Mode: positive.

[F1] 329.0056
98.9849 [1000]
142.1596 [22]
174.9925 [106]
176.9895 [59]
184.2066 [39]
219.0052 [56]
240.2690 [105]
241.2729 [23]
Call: Formula candidates: C6H11N4O8P2+ (58% of fragment height). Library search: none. Retention time: 577 s.

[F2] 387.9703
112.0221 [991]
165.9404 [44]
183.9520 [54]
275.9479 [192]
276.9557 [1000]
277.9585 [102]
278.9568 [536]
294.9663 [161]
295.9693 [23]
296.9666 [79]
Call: Reads as inorganic or metal-containing ion. Retention time: 130 s.

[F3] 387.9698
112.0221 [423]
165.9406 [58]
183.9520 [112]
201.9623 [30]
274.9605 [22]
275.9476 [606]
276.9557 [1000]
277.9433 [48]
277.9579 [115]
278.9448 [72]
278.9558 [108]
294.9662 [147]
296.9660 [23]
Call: Reads as inorganic or metal-containing ion. Retention time: 197 s.

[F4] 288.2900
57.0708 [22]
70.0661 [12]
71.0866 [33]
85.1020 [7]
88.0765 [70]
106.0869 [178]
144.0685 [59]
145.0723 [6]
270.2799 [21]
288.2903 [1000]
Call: Mass differences fit H2O to 270.2799. Fragments with one fitting formula: 106.0869 C4H12NO2+. No formula scored well. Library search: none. Retention time: 577 s.

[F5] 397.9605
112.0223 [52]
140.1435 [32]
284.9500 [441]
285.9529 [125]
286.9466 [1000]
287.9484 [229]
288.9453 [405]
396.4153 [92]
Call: Reads as inorganic or metal-containing ion. Retention time: 128 s.

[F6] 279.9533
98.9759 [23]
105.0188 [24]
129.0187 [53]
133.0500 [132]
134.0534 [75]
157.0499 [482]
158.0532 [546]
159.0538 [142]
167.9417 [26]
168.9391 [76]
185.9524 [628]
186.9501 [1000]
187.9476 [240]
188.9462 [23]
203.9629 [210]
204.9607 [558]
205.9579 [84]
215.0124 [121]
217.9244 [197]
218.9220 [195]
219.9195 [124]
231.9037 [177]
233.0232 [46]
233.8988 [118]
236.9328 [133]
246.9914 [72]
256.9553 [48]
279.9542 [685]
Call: Reads as inorganic or metal-containing ion. Retention time: 126 s.

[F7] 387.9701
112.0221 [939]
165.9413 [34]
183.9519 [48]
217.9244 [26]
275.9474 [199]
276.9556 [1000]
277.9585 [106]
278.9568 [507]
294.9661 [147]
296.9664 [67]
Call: Reads as inorganic or metal-containing ion. Retention time: 163 s.

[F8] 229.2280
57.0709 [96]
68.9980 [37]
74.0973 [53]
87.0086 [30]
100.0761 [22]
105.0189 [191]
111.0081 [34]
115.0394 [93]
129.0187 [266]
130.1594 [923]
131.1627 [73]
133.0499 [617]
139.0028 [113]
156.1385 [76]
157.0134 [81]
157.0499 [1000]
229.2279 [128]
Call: Ion C13H29N2O+, likely [M+H]+ of C13H28N2O; structure open. Much of the strong signal is not assigned to this ion. Retention time: 692 s.

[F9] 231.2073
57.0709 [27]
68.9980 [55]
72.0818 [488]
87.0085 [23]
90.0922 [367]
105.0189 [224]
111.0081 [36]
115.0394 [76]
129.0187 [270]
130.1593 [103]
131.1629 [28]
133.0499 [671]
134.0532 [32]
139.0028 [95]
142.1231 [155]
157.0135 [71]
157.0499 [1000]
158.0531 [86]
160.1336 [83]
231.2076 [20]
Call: Fragments with one fitting formula: 160.1336 C8H18NO2+, 142.1231 C8H16NO+, 130.1593 C8H20N+. No formula scored well. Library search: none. Retention time: 441 s.

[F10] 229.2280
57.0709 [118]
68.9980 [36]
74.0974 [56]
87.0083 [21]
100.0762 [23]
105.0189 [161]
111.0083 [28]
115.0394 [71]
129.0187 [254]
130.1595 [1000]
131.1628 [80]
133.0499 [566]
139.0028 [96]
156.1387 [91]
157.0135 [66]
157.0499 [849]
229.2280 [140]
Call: Ion C13H29N2O+, likely [M+H]+ of C13H28N2O; structure open. Much of the strong signal is not assigned to this ion. Retention time: 643 s.

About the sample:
Species: Homo sapiens
Acquired on: Q Exactive
Sample metadata: material: cultured cells; treatment: untreated; time: 0 h
Project: Data for: Short-chain fatty acids activate acetyltransferase p300/CBP
